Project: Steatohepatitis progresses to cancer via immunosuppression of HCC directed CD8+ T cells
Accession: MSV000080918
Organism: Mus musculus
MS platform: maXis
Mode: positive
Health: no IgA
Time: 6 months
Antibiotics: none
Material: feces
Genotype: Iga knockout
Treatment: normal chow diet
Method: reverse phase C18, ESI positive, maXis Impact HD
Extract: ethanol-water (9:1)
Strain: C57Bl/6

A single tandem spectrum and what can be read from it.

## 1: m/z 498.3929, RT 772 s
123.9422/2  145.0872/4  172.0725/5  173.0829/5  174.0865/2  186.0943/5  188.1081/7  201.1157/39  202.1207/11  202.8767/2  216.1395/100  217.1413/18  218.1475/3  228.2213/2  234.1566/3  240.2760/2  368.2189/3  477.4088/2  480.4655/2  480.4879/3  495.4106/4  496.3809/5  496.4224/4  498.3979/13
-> Ion formula probably C30H53NNaO3+. This ion alone may not settle the call.
